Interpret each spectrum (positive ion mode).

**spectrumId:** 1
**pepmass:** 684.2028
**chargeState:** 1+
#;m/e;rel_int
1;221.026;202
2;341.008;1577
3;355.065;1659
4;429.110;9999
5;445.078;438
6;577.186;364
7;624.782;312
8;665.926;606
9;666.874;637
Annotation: Likely siloxane background ion. This scan alone may not settle the call. RT = 1.7 min

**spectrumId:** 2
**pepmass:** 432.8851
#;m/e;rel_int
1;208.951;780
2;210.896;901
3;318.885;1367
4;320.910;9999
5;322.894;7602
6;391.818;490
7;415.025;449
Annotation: Likely inorganic or metal-containing ion. RT = 1.3 min

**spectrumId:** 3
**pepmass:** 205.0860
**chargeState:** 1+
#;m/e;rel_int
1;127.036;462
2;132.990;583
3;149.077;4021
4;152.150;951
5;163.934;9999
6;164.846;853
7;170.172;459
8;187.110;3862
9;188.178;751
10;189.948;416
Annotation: Likely inorganic or metal-containing ion. This scan alone may not settle the call. RT = 1.7 min

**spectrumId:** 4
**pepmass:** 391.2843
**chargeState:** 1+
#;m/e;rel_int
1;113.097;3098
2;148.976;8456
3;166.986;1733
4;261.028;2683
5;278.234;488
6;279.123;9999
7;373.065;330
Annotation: Best ion formula, uncertain: C24H39O4+. Some main peaks are unassigned, so the spectrum may be mixed. RT = 1.2 min

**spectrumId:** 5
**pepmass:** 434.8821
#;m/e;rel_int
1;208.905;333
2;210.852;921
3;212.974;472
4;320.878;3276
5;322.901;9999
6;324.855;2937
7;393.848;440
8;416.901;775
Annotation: Likely inorganic or metal-containing ion. This scan alone may not settle the call. RT = 1.6 min

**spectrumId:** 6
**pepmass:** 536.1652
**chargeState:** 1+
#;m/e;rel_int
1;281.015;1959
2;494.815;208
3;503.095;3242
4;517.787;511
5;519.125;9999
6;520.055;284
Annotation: Likely siloxane background ion. This scan alone may not settle the call. RT = 0.4 min

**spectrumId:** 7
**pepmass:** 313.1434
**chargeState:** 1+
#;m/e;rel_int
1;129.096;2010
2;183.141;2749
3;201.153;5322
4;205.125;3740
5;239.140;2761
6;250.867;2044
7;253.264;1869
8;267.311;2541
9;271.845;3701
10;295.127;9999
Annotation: Best ion formula, uncertain: C19H21O4+. This scan alone may not settle the call. Some main peaks are unassigned, so the spectrum may be mixed. RT = 2.0 min

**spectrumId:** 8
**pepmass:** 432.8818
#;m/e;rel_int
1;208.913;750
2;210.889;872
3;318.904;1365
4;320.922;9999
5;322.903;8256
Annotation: Likely inorganic or metal-containing ion. This scan alone may not settle the call. RT = 0.1 min

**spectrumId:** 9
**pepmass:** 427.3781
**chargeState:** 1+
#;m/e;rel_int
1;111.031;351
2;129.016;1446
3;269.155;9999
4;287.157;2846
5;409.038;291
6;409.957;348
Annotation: Best ion formula, uncertain: C26H51O4+. Some main peaks are unassigned, so the spectrum may be mixed. RT = 1.2 min

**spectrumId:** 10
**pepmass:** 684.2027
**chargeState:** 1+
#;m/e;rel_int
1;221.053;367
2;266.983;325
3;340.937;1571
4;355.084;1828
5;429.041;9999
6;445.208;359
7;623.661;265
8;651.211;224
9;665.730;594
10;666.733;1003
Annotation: Likely siloxane background ion. This scan alone may not settle the call. RT = 0.6 min

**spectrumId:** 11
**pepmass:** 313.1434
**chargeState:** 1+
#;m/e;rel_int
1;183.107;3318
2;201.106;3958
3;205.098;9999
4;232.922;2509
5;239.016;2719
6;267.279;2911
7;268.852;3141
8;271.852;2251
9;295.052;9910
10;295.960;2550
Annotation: Best ion formula, uncertain: C19H21O4+. This scan alone may not settle the call. Some main peaks are unassigned, so the spectrum may be mixed. RT = 0.9 min

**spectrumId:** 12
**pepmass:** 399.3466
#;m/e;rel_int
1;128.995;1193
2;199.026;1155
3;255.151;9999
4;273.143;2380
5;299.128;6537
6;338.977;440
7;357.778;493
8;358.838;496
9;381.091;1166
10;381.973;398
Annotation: Ion formula C24H47O4+; adduct and structure open. This scan alone may not settle the call. Some main peaks are unassigned, so the spectrum may be mixed. RT = 0.5 min

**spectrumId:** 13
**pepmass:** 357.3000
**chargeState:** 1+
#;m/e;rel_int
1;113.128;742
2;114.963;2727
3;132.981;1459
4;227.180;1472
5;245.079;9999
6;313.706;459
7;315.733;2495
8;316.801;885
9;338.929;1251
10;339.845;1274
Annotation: Ion formula C21H41O4+; adduct and structure open. This scan alone may not settle the call. Some main peaks are unassigned, so the spectrum may be mixed. RT = 1.2 min

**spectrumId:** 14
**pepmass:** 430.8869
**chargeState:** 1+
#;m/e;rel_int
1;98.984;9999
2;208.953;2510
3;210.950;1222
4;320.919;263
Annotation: Likely inorganic or metal-containing ion. RT = 0.1 min

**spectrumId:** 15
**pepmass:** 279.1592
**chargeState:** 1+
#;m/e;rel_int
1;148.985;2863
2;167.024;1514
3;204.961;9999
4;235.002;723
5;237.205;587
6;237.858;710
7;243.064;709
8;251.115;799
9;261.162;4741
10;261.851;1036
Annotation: Ion formula C16H23O4+; adduct and structure open. This scan alone may not settle the call. Some main peaks are unassigned, so the spectrum may be mixed. RT = 0.3 min

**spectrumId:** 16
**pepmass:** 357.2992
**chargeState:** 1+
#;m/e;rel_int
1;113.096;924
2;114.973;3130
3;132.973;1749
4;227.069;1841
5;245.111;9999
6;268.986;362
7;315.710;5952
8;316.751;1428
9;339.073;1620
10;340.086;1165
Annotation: Best ion formula, uncertain: C21H41O4+. This scan alone may not settle the call. Some main peaks are unassigned, so the spectrum may be mixed. RT = 0.2 min

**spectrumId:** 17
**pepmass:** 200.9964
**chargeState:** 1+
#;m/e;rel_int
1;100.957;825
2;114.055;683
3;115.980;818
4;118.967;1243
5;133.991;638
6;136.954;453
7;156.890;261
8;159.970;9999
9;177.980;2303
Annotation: Likely inorganic or metal-containing ion. RT = 0.9 min

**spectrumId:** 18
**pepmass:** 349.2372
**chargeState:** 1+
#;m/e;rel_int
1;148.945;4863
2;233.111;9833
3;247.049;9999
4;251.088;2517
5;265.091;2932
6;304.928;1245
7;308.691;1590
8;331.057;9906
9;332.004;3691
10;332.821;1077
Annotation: Best ion formula, uncertain: C21H33O4+. This scan alone may not settle the call. Some main peaks are unassigned, so the spectrum may be mixed. RT = 0.7 min

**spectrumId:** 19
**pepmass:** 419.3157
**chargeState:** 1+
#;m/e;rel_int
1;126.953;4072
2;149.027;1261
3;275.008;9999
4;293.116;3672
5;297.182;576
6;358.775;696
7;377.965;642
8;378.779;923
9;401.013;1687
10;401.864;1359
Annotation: Best ion formula, uncertain: C26H43O4+. This scan alone may not settle the call. Some main peaks are unassigned, so the spectrum may be mixed. RT = 1.3 min

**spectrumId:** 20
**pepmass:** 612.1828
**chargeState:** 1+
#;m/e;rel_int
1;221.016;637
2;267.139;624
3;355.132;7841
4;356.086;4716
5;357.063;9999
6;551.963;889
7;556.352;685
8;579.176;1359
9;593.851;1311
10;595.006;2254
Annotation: Likely siloxane background ion. This scan alone may not settle the call. RT = 1.8 min

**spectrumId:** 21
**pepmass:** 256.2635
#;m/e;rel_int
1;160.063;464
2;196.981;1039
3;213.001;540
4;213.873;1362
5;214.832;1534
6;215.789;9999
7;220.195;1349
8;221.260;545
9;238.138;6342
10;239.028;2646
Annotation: Best ion formula, uncertain: C16H34NO+. Some main peaks are unassigned, so the spectrum may be mixed. RT = 1.6 min

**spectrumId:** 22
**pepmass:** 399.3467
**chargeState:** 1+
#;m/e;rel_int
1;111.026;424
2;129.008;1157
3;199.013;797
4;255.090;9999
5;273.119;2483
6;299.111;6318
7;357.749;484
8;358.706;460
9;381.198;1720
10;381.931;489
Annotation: Best ion formula, uncertain: C24H47O4+. This scan alone may not settle the call. Some main peaks are unassigned, so the spectrum may be mixed. RT = 1.6 min

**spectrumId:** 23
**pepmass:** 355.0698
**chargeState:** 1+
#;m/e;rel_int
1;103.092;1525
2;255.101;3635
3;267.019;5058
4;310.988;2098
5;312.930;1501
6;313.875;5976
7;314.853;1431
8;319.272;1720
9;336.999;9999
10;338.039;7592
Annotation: Likely siloxane background ion. This scan alone may not settle the call. RT = 0.7 min

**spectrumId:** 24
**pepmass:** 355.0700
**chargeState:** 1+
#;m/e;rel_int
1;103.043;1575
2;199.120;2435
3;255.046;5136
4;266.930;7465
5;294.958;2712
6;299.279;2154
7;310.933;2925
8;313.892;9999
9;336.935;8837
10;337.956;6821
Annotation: Likely siloxane background ion. This scan alone may not settle the call. RT = 1.9 min

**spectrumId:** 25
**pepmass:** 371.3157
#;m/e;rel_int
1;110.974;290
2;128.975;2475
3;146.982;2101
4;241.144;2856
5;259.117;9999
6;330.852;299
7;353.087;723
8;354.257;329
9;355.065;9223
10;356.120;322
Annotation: Ion formula C22H43O4+; adduct and structure open. This scan alone may not settle the call. Some main peaks are unassigned, so the spectrum may be mixed. RT = 1.4 min

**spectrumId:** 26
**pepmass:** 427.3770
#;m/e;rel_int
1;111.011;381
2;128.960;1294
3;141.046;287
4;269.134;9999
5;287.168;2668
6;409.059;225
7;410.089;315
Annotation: Ion formula C26H51O4+; adduct and structure open. This scan alone may not settle the call. Some main peaks are unassigned, so the spectrum may be mixed. RT = 0.2 min

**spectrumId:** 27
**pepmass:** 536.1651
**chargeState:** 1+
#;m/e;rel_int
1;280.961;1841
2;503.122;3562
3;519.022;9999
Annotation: Likely siloxane background ion. This scan alone may not settle the call. RT = 1.5 min

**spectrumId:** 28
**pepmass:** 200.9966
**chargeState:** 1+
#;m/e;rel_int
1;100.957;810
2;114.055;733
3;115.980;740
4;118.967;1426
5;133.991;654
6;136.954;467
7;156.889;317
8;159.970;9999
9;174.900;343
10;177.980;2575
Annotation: Likely inorganic or metal-containing ion. RT = 2.0 min

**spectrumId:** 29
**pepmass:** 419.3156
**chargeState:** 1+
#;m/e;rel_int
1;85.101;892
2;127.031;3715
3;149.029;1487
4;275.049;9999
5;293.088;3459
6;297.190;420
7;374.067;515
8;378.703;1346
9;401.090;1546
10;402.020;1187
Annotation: Best ion formula, uncertain: C26H43O4+. This scan alone may not settle the call. Some main peaks are unassigned, so the spectrum may be mixed. RT = 0.3 min

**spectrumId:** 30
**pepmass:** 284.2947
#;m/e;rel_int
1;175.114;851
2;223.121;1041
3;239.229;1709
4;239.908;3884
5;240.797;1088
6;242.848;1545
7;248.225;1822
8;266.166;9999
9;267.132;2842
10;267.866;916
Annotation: Best ion formula, uncertain: C18H38NO+. RT = 1.8 min

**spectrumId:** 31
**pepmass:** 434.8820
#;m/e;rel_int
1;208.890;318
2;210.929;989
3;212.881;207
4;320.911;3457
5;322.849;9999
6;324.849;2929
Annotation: Likely inorganic or metal-containing ion. RT = 0.3 min

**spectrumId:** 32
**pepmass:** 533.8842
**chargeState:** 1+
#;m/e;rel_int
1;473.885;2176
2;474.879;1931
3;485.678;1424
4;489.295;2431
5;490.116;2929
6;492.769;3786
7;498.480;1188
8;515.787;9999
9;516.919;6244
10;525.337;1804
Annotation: Likely inorganic or metal-containing ion. RT = 1.9 min

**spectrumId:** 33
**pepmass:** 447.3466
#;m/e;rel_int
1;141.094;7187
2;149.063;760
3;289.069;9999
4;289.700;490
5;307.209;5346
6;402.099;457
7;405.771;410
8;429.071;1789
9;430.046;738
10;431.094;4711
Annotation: Best ion formula, uncertain: C28H47O4+. Some main peaks are unassigned, so the spectrum may be mixed. RT = 1.2 min

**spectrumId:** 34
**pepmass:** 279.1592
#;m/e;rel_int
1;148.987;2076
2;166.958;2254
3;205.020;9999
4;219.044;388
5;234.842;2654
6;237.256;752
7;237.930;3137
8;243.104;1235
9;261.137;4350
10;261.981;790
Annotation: Best ion formula, uncertain: C16H23O4+. This scan alone may not settle the call. Some main peaks are unassigned, so the spectrum may be mixed. RT = 1.4 min

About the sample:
Organism: Homo sapiens
Acquired on: LTQ Orbitrap Velos
Time: 7 h
Method: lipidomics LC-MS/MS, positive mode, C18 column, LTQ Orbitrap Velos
Treatment: pandemic H1N1 influenza virus (Cal04)
Extract: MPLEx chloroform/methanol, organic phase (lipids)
Strain: Calu-3
Material: cultured lung cells, lipid extract
Title: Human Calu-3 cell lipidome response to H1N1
Keywords: omics, lipidomics, H7N9
MassIVE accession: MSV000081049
